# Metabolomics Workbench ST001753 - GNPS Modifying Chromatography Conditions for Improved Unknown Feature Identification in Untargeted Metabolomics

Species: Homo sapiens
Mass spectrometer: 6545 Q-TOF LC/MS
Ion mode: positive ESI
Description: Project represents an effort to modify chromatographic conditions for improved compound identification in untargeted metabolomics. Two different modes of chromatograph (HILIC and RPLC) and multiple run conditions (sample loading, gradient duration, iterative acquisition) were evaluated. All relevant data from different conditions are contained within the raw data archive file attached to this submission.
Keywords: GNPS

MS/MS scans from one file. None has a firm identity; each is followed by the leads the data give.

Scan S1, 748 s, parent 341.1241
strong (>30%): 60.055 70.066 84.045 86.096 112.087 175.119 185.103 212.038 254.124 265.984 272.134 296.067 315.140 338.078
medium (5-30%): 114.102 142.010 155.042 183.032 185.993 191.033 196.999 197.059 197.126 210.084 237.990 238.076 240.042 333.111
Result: Fragments with one fitting formula: 114.102 C5H12N3+, 86.096 C5H12N+, 84.045 C4H6NO+, 70.066 C4H8N+. Often a marker: 86.096 (leucine or isoleucine immonium), 84.045 (glutamate or glutamine fragment), 70.066 (proline immonium); isomers are possible.

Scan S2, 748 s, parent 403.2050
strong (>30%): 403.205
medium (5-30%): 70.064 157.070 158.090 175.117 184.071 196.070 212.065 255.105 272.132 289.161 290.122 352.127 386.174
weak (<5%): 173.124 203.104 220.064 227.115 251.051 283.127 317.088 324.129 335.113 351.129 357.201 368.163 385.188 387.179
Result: Fragment formulas: 324.129 C13H18N5O5+, 289.161 C10H21N6O4+, 212.065 C8H10N3O4+, 203.104 C9H11N6+, 184.071 C7H10N3O3+, 70.064 C4H8N+. Tentative composition C14H27N8O6+.
Candidates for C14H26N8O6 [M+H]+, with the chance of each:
  0.34 Asn-Asn-Arg, NC(=O)CC(N)C(=O)NC(CC(N)=O)C(=O)NC(CCCN=C(N)N)C(=O)O
  0.66 not listed

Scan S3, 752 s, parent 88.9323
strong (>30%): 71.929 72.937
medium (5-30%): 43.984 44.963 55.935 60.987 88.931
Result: Likely inorganic or metal-containing ion.

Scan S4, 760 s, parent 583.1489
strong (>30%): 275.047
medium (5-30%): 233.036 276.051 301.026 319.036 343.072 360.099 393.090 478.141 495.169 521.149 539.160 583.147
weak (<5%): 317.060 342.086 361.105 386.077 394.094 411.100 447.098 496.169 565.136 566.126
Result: Formula candidates: C27H27N4O9S+ (score 0.12, explains 100%). Neutral losses: CO2 to 539.160.

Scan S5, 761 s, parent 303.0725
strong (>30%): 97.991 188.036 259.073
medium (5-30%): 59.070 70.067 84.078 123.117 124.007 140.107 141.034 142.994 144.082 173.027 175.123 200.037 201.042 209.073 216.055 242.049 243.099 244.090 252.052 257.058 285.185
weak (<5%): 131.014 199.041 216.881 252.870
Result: Fragments with one fitting formula: 140.107 C8H14NO+, 123.117 C9H15+.

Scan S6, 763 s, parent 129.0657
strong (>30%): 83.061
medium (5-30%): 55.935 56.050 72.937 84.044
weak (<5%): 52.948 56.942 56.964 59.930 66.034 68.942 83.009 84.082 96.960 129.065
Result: Fragments: 84.044 C4H6NO+, 83.061 C4H7N2+, 56.050 C3H6N+. [M+H]+ of C5H8N2O2; best candidate, uncertain: 2-Amino-4-cyanobutanoic acid, N#CCCC(N)C(=O)O.
Candidates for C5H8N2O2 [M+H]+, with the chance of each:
  0.60 2-Amino-4-cyanobutanoic acid, N#CCCC(N)C(=O)O
  0.40 not listed

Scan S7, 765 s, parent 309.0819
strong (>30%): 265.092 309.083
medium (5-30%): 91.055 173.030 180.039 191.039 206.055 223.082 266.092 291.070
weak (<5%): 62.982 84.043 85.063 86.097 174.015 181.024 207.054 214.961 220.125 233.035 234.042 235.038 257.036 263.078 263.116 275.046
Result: Formula candidates: C12H13N4O6+ (score 0.10, explains 55%). Neutral losses: H2O to 291.070, CO2 to 265.092, C3H2O3 to 223.082.

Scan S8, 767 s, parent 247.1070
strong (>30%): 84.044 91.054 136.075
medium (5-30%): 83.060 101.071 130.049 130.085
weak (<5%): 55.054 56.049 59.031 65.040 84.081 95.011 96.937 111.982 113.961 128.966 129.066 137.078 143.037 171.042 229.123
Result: Fragment formulas: 136.075 C8H10NO+, 130.049 C5H8NO3+, 101.071 C4H9N2O+, 91.054 C7H7+, 84.044 C4H6NO+, 83.060 C4H7N2+. [M+H-H2O]+ of C13H16N2O4, probably Phenylacetylglutamine, NC(=O)CCC(NC(=O)Cc1ccccc1)C(=O)O. Likely class: Carboxylic acids and derivatives.
Candidates, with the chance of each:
  0.87 Phenylacetylglutamine, NC(=O)CCC(NC(=O)Cc1ccccc1)C(=O)O as [M+H-H2O]+
  0.07 Antineoplaston A10, O=C1CCC(NC(=O)Cc2ccccc2)C(=O)N1 as [M+H]+
  0.06 not listed
